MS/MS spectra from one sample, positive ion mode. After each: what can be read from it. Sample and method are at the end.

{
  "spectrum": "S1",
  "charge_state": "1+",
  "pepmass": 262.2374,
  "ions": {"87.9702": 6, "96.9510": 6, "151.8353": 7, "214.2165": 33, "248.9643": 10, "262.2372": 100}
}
Tentative composition C14H32NO3+. (p = 0.79). Retention time: 10.2 min.
Annotated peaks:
  214.2165 C13H28NO+ (loss of CH4O2)
  262.2372 precursor

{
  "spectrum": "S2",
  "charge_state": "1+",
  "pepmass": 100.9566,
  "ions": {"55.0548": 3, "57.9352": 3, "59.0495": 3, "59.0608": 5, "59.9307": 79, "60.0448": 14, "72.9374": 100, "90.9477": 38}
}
Likely inorganic or metal-containing ion. (p = 0.80). Retention time: 10.2 min.

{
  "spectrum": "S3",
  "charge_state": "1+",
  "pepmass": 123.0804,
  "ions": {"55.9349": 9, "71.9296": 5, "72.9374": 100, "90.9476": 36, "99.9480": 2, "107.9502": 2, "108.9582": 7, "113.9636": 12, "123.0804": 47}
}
Tentative composition C8H11O+. The call may need more than this one scan. Much of the strong signal is not assigned to this ion. Retention time: 10.2 min.

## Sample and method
Mass spectrometer: Q Exactive
Study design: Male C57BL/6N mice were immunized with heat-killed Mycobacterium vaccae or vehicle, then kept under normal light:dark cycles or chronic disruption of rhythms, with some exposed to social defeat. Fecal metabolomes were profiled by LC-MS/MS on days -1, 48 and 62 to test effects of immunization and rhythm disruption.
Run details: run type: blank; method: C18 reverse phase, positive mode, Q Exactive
Title: ONR Primary - Stool
Accession: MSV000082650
